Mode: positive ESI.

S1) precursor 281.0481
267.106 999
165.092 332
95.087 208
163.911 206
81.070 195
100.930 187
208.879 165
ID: Likely inorganic or metal-containing ion. This scan alone may not settle the call. Elutes at 16.7 min. Collision energy 32.

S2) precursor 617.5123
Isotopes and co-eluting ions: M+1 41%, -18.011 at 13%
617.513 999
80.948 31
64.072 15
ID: Ion formula probably C37H70NaO5+. This scan alone may not settle the call. Elutes at 16.6 min. Collision energy 32.

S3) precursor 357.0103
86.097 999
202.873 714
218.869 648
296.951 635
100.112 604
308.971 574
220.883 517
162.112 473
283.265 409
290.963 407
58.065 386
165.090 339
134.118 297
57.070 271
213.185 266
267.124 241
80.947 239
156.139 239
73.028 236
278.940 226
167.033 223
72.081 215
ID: Likely inorganic or metal-containing ion. This scan alone may not settle the call. The spectrum may be mixed. Elutes at 16.6 min. Collision energy 32.

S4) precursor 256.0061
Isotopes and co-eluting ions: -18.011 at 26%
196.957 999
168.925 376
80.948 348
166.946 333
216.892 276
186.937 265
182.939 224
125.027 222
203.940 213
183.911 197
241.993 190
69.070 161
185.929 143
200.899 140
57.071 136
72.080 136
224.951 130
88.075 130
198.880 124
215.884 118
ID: Likely inorganic or metal-containing ion. Elutes at 16.7 min. Collision energy 32.

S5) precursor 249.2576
150.068 999
95.086 742 C7H11+ (loss of C11H22)
81.070 497 C6H9+ (loss of C12H24)
160.125 482
109.101 450 C8H13+ (loss of C10H20)
249.256 281 C18H33+ (precursor)
67.054 281 C5H7+ (loss of C13H26)
161.096 218
123.118 176 C9H15+ (loss of C9H18)
233.153 160
97.101 129 C7H13+ (loss of C11H20)
176.120 115
133.101 113
83.085 108 C6H11+ (loss of C12H22)
137.133 108 C10H17+ (loss of C8H16)
69.070 98 C5H9+ (loss of C13H24)
145.101 53
111.117 46 C8H15+ (loss of C10H18)
55.054 46 C4H7+ (loss of C14H26)
145.966 44
151.148 44 C11H19+ (loss of C7H14)
217.012 42
ID: The ion is C18H33+. The spectrum may be mixed. Elutes at 16.6 min. Collision energy 32.
Candidates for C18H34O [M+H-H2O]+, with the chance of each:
0.13 octadeca-10,12-dien-9-ol, CCCCCC=CC=CC(O)CCCCCCCC
0.11 octadeca-9,12-dien-8-ol, CCCCCC=CCC=CC(O)CCCCCCC
0.11 octadeca-8,10-dien-7-ol, CCCCCCCC=CC=CC(O)CCCCCC
0.05 octadeca-7,9-dien-6-ol, CCCCCCCCC=CC=CC(O)CCCCC
0.60 not listed

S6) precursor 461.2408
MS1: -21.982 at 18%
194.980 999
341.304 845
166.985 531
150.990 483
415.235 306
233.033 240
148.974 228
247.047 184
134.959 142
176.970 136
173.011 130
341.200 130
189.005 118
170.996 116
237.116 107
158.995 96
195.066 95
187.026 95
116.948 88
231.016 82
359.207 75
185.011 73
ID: Mass differences fit CH2O2 to 415.235. Elutes at 16.7 min. Collision energy 32.

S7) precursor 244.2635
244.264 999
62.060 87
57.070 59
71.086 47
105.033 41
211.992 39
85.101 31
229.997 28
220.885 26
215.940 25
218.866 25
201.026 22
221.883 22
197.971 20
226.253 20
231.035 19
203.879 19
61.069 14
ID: Likely formula C15H33NO ([M+H]+, ion C15H34NO+). Elutes at 16.7 min. Collision energy 32.

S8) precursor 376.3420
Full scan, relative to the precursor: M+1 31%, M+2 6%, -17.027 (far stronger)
341.306 999 C21H41O3+ (loss of H2O + NH3)
330.179 334
57.070 311 C4H9+
267.268 279 C18H35O+ (loss of C3H11NO3)
109.100 214 C8H13+
296.952 201
278.942 187
80.948 185
71.086 178 C5H11+
202.875 177
95.086 171 C7H11+
85.102 171 C6H13+
97.103 169
81.070 119 C6H9+
114.060 114
ID: Probably MG 18:0, C21H42O4, as [M+NH4]+. Elutes at 16.6 min. Collision energy 32.

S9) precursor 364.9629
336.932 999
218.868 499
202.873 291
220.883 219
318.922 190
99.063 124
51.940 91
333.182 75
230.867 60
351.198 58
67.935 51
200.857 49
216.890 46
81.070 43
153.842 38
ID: Likely inorganic or metal-containing ion. The spectrum may be mixed. Elutes at 16.7 min. Collision energy 32.

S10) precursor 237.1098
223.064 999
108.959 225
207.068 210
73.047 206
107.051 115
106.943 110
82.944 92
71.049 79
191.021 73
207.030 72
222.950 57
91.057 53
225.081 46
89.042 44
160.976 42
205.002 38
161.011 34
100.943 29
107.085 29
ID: Likely siloxane background ion. The spectrum may be mixed. Elutes at 16.7 min. Collision energy 32.

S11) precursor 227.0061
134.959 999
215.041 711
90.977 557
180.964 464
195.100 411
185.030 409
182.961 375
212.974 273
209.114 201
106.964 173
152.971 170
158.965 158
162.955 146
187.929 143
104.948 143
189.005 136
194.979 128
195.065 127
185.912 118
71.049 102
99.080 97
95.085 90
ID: Probably not a sample metabolite as such: nickel adduct ion, NiC6H12NO3Na+. The spectrum may be mixed. Elutes at 16.6 min. Collision energy 32.

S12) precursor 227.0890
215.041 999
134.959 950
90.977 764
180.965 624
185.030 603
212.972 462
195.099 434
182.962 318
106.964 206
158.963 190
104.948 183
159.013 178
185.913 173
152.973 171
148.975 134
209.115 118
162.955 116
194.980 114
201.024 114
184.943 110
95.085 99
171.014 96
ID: Likely inorganic or metal-containing ion. The spectrum may be mixed. Elutes at 16.7 min. Collision energy 32.

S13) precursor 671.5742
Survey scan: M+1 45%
671.575 999 C45H76NaO2+ (precursor)
303.229 472 C18H32NaO2+
369.349 44
147.117 44 C11H15+
161.133 34 C12H17+
95.086 30 C7H11+
109.102 25 C8H13+
81.070 23 C6H9+
135.117 23 C10H15+
149.134 20
405.215 18
121.102 15
107.086 15
123.117 14
119.086 14
133.102 13
175.148 12
215.183 11
83.086 11
80.948 10
167.881 10
ID: A weak lead: CE 18:2, C45H76O2, [M+Na]+. Elutes at 16.6 min. Collision energy 32.

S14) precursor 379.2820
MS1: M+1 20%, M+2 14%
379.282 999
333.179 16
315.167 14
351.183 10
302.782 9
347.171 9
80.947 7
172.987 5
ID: The ion is C21H40NaO4+. Another ion of the same compound would help confirm this. Elutes at 16.6 min. Collision energy 32.

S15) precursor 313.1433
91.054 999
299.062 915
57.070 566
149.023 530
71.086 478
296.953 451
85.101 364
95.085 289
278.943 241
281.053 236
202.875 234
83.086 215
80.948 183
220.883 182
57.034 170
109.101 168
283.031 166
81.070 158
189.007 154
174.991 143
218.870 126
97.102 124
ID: Fragments with one fitting formula: 109.101 C8H13+, 95.085 C7H11+, 91.054 C7H7+, 85.101 C6H13+, 83.086 C6H11+, 81.070 C6H9+, 71.086 C5H11+, 57.070 C4H9+, 57.034 C3H5O+. Often a marker: 91.054 (benzyl or tropylium); isomers are possible. The spectrum may be mixed. Elutes at 16.6 min. Collision energy 32.

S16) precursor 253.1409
253.142 999 C12H22NaO4+ (precursor)
197.117 700 C11H17O3+ (loss of CH5NaO)
98.984 312
141.055 260 C7H9O3+ (loss of C5H13NaO)
87.080 195 C5H11O+ (loss of C7H11NaO3)
179.108 130
210.885 102
74.938 95
163.007 85
57.070 80 C4H9+ (loss of C8H13NaO4)
221.116 74
189.007 68
175.006 67
109.102 64 C8H13+ (loss of C4H9NaO4)
207.019 52
81.070 49 C6H9+ (loss of C6H13NaO4)
221.157 48
123.044 48 C7H7O2+ (loss of C5H15NaO2)
69.070 47 C5H9+ (loss of C7H13NaO4)
95.087 46
221.012 45
97.029 41 C5H5O2+ (loss of C7H17NaO2)
ID: Ion formula probably C12H22NaO4+. The spectrum may be mixed. Elutes at 16.7 min. Collision energy 32.
Candidates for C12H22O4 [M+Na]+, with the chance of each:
0.40 Dodecanedioic acid, O=C(O)CCCCCCCCCCC(=O)O
0.60 not listed

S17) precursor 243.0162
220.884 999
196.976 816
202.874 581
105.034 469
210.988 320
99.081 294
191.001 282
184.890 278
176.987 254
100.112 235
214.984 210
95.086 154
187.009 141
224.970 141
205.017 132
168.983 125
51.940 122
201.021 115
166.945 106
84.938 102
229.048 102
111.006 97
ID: Likely inorganic or metal-containing ion. The spectrum may be mixed. Elutes at 16.7 min. Collision energy 32.

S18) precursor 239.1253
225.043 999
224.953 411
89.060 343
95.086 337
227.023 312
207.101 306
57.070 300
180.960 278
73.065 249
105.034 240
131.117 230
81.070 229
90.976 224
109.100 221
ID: Likely metal adduct ion. This scan alone may not settle the call. The spectrum may be mixed. Elutes at 16.6 min. Collision energy 32.

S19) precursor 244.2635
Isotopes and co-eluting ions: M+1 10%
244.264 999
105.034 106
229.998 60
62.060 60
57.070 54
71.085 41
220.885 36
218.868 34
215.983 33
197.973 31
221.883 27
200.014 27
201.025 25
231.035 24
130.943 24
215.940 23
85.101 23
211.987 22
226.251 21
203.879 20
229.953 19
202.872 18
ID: Likely formula C15H33NO ([M+H]+, ion C15H34NO+). Elutes at 16.6 min. Collision energy 32.

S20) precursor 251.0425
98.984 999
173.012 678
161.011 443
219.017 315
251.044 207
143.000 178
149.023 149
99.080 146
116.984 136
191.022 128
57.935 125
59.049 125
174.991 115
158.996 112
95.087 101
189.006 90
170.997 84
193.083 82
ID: Likely metal adduct ion. The spectrum may be mixed. Elutes at 16.6 min. Collision energy 32.

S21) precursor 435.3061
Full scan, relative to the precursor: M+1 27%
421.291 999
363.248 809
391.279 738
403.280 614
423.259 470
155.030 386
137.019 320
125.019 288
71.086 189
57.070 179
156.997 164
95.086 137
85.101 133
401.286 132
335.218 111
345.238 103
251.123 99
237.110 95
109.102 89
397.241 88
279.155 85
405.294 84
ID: Tentative formulas, best first: C21H43N2O7+ (80% of fragment height). If C21H43N2O7+: peaks explained: 421.291 C20H41N2O7+, 403.280 C20H39N2O6+, 391.279 C19H39N2O6+, 363.248 C17H35N2O6+, 345.238 C17H33N2O5+, 335.218 C15H31N2O6+, 279.155 C11H23N2O6+, 251.123 C9H19N2O6+, 155.030 C2H7N2O6+, 137.019 C2H5N2O5+, 109.102 C8H13+, 95.086 C7H11+, 85.101 C6H13+, 71.086 C5H11+, 57.070 C4H9+. Mass differences fit CH4O to 403.280. Elutes at 16.6 min. Collision energy 32.

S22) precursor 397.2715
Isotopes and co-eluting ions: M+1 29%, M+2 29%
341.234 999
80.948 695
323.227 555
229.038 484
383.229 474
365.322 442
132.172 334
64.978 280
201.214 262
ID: The ion is C21H42KO4+. Another ion of the same compound would help confirm this. Some main peaks are unassigned, so the spectrum may be mixed. Elutes at 16.6 min. Collision energy 32.

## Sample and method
Organism: Homo sapiens
Acquired on: Thermo Q Exactive HF-X Orbitrap
This injection: clinical group: normal semen quality; birth outcome: Live birth; material: seminal plasma; seminal quality: NSQ; chromatography: Reversed phase; Acquity UPLC HSS T3 C18 (100 x 2.1mm, 1.8um)
Data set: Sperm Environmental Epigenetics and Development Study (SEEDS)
